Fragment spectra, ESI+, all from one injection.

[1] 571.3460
>33% at m/z 86.060 [C4H8NO+] / 302.171 [C13H24N3O5+].
8-33% at m/z 86.097 [C5H12N+] / 143.082 [C6H11N2O2+] / 171.076 [C7H11N2O3+].
<8% at m/z 132.102 / 143.117 / 157.097 / 185.129 / 189.087 / 189.123 [C8H17N2O3+] / 225.160 / 284.160 / 415.255 / 571.345 [C26H47N6O8+ (precursor)].
Assignment: Best ion formula, uncertain: C26H47N6O8+. Class: Carboxylic acids and derivatives. (p = 0.73). RT = 2.6 min

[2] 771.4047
>33% at m/z 155.082 [C7H11N2O2+] / 203.102 [C8H15N2O4+] / 357.177 / 771.403 [C37H55N8O10+ (precursor)].
8-33% at m/z 120.081 [C8H10N+] / 127.087 [C6H11N2O+] / 217.133 [C13H17N2O+] / 240.171 [C12H22N3O2+] / 242.114 [C10H16N3O4+] / 245.129 [C14H17N2O2+] / 260.124 [C10H18N3O5+] / 268.165 [C13H22N3O3+] / 302.149 [C16H20N3O3+] / 387.240 [C21H31N4O3+].
<8% at m/z 86.096 / 91.912 / 118.976 / 185.091 / 233.092 / 287.961 / 321.157 / 352.089 / 396.442 / 415.233 / 428.278 / 470.259 / 569.311.
Assignment: Best ion formula, uncertain: C37H55N8O10+. (p = 0.66). RT = 2.7 min

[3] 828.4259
>33% at m/z 155.081 [C7H11N2O2+] / 203.103 [C8H15N2O4+] / 357.177 [C15H25N4O6+].
8-33% at m/z 127.086 [C6H11N2O+] / 172.108 [C7H14N3O2+] / 242.114 [C10H16N3O4+] / 260.124 [C10H18N3O5+] / 268.165 [C13H22N3O3+] / 444.261 / 472.256 / 624.335 [C28H46N7O9+].
<8% at m/z 86.097 [C5H12N+] / 120.081 [C8H10N+] / 177.103 [C10H13N2O+] / 185.092 / 212.103 [C9H14N3O3+] / 240.171 [C12H22N3O2+] / 245.165 [C15H21N2O+] / 252.133 / 257.130 / 297.193 [C14H25N4O3+] / 325.186 / 331.177 [C17H23N4O3+] / 339.167 [C15H23N4O5+] / 359.172 / 422.242 / 427.234 / 828.419 [C39H58N9O11+ (precursor)].
Assignment: C39H58N9O11+; most likely C39H57N9O11 as [M+H]+. No structure assigned. Class: Polypeptides. (p = 0.86). RT = 2.7 min

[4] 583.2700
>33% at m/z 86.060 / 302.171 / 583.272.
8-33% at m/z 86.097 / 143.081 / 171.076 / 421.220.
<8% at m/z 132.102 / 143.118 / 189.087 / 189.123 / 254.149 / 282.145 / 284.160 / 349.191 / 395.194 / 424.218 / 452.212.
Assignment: Fragments with one fitting formula: 171.076 C7H11N2O3+, 143.081 C6H11N2O2+, 86.097 C5H12N+, 86.060 C4H8NO+. Possible markers: 86.097 (leucine or isoleucine immonium). Formula: undetermined. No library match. RT = 2.7 min

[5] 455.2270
>33% at m/z 342.142 [C16H21N3NaO4+] / 455.226 [C22H32N4NaO5+ (precursor)].
8-33% at m/z 229.154 [C11H21N2O3+].
<8% at m/z 86.097 [C5H12N+] / 91.910 / 147.894 / 195.074 / 199.181 [C11H23N2O+] / 227.176 / 245.088 / 251.087 / 267.110 [C14H16N2NaO2+] / 308.158 [C13H23N3NaO4+] / 342.102 / 358.174 [C17H25N3NaO4+] / 364.171.
Assignment: C22H32N4NaO5+; most likely C22H32N4O5 as [M+Na]+. No structure assigned. This scan alone may not settle the call. (p = 0.92). RT = 2.7 min

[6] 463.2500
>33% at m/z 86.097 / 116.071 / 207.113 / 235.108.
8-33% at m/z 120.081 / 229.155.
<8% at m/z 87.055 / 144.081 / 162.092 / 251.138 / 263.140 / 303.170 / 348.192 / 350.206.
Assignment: Fragments with one fitting formula: 120.081 C8H10N+, 116.071 C5H10NO2+, 86.097 C5H12N+. Possible markers: 86.097 (leucine or isoleucine immonium). Tentative formulas, best first: C17H39N2O12+ (score 0.12, explains 90%). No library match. RT = 2.7 min

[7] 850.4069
>33% at m/z 850.407 [C39H57N9NaO11+ (precursor)].
8-33% at m/z 466.243 / 763.378.
<8% at m/z 91.912 / 238.067 [C6H12N3O7+] / 329.087 / 379.158 / 788.406 [C38H55N9NaO8+] / 832.404.
Assignment: C39H57N9NaO11+; most likely C39H57N9O11 as [M+Na]+. No structure assigned. Another ion of the same compound would help confirm this. (p = 0.80). RT = 2.7 min

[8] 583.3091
>33% at m/z 86.060 [C4H8NO+] / 171.076 [C7H11N2O3+] / 302.171 [C13H24N3O5+].
8-33% at m/z 86.097 [C5H12N+] / 143.081 [C6H11N2O2+].
<8% at m/z 132.102 / 143.118 / 189.087 / 189.123 [C8H17N2O3+] / 254.150 / 256.165 / 282.144 / 284.160 / 349.186 / 395.193 / 415.256 / 424.219 / 452.215 [C20H30N5O7+].
Assignment: Best ion formula, uncertain: C26H43N6O9+. (p = 0.80). RT = 2.7 min

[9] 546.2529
>33% at m/z 546.251 [C24H37N5NaO8+ (precursor)].
8-33% at m/z 429.174 [C19H26N4NaO6+] / 447.185 [C19H28N4NaO7+].
<8% at m/z 158.815 / 294.143 [C12H21N3NaO4+] / 362.373 / 481.851 / 494.008 / 528.245.
Assignment: C24H37N5NaO8+; most likely C24H37N5O8 as [M+Na]+. No structure assigned. (p = 0.73). RT = 2.7 min

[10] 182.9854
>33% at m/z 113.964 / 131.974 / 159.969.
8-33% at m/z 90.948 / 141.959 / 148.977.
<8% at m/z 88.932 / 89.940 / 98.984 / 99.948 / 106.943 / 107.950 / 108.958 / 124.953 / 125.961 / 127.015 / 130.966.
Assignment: Likely inorganic or metal-containing ion. (p = 0.80). RT = 2.8 min

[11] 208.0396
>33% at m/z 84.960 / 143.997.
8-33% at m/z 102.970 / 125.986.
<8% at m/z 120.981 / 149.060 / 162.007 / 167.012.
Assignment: Reads as calcium adduct ion (CaC7H10N3O2+). (p = 0.80). RT = 2.8 min

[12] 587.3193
>33% at m/z 155.081 [C7H11N2O2+] / 268.165 [C13H22N3O3+] / 383.229 [C18H31N4O5+].
8-33% at m/z 86.096 [C5H12N+] / 116.070 [C5H10NO2+] / 120.081 [C8H10N+] / 127.087 [C6H11N2O+] / 172.108 [C7H14N3O2+] / 177.103 [C10H13N2O+] / 229.154 [C11H21N2O3+] / 240.170 [C12H22N3O2+] / 359.171 [C18H23N4O4+] / 444.261 [C23H34N5O4+] / 472.255 [C24H34N5O5+].
<8% at m/z 115.087 / 212.104 / 245.165 [C15H21N2O+] / 273.161 / 297.193 / 325.187 [C15H25N4O4+] / 331.178 / 370.212 / 444.317.
Assignment: C29H43N6O7+; most likely C29H42N6O7 as [M+H]+. No structure assigned. (p = 0.80). RT = 2.9 min.
Ranked candidates for C29H42N6O7 [M+H]+: CCC(C)C(NC(=O)CNC(=O)C1CCCN1C(=O)C(Cc1ccccc1)NC(=O)CN)C(=O)N1CCCC1C(=O)O (in silico), p=0.09; CC(C)CC(NC(=O)CNC(=O)C1CCCN1C(=O)C(Cc1ccccc1)NC(=O)CN)C(=O)N1CCCC1C(=O)O (in silico), p=0.04; none of these, p=0.87

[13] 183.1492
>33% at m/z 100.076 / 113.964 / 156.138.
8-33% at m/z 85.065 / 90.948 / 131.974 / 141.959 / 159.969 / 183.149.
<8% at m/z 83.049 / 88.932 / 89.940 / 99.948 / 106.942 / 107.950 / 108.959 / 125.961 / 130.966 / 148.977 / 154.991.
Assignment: Best ion formula, uncertain: C10H19N2O+. Possibly formed in the source. RT = 2.9 min

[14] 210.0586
>33% at m/z 210.058 [C10H12NO2S+ (precursor)].
8-33% at m/z 91.021 [C3H7OS+] / 120.044 [C7H6NO+].
<8% at m/z 84.960 / 86.956 / 86.964 / 146.030.
Assignment: [M+H]+ of C10H11NO2S; best candidate, uncertain: Aerugine, OCC1CSC(c2ccccc2O)=N1. (p = 0.61). RT = 3.0 min.
Ranked candidates for C10H11NO2S [M+H]+: Aerugine, OCC1CSC(c2ccccc2O)=N1, p=0.61; none of these, p=0.39

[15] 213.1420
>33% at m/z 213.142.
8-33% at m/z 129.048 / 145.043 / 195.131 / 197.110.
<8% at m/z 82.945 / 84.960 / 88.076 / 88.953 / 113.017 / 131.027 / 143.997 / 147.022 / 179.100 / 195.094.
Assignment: Mass differences fit H2O to 195.131. Formula: undetermined. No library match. RT = 3.1 min

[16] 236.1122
>33% at m/z 159.065 [C7H11O4+].
8-33% at m/z 120.081 / 166.086.
<8% at m/z 117.055.
Assignment: Composition C9H18NO6+; not identified further. This scan alone may not settle the call. (p = 0.91). RT = 3.1 min

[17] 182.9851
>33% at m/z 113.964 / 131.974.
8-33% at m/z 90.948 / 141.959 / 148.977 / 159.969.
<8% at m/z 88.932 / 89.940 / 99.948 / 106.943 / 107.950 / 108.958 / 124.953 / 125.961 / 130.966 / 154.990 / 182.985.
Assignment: Likely inorganic or metal-containing ion. (p = 0.80). RT = 3.1 min

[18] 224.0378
>33% at m/z 120.044 [C7H6NO+] / 178.032 [C9H8NOS+] / 224.038 [C10H10NO3S+ (precursor)].
8-33% at m/z 113.964 [C3NO2S+] / 141.959 [C4NO3S+] / 159.969.
<8% at m/z 86.990 [C3H3OS+] / 90.948 / 105.001 [C3H5O2S+] / 130.967 / 131.974 [C3H2NO3S+] / 137.964 / 148.977 / 153.959 / 155.975 / 159.947 / 177.956 / 182.985 / 200.972.
Assignment: [M+H]+ of C10H9NO3S; best candidate, uncertain: Dihydroaeruginoic acid, O=C(O)C1CSC(c2ccccc2O)=N1. Class: Carboxylic acids and derivatives. (p = 0.66). RT = 3.3 min.
Ranked candidates for C10H9NO3S [M+H]+: Dihydroaeruginoic acid, O=C(O)C1CSC(c2ccccc2O)=N1, p=0.66; O=C(O)C1CSC(c2ccc(O)cc2)=N1, p=0.04; O=C(O)C1CN=C(c2cccc(O)c2)S1, p=0.04; O=C(O)C1CN=C(c2ccccc2O)S1, p=0.03; none of these, p=0.23

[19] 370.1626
>33% at m/z 352.152 [C19H23NNaO4+].
8-33% at m/z 128.032 [C3H7NNaO3+] / 370.162 [C19H25NNaO5+ (precursor)].
<8% at m/z 78.057 / 79.921 / 95.080 / 110.022 / 124.087 / 243.139 / 247.094 / 259.215 / 271.197 / 334.142.
Assignment: Best ion formula, uncertain: C19H25NNaO5+. (p = 0.60). RT = 3.4 min

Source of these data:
Organism or sample type: Pseudomonas sp. 1606 and Bacillus
Instrument: Q Exactive
Study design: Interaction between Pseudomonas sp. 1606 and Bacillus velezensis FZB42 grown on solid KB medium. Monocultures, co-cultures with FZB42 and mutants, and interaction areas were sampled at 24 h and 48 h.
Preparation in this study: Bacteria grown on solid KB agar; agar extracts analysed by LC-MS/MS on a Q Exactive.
Sample: strain: FZB42; time: 48 h
Study: Pseud Bac interaction
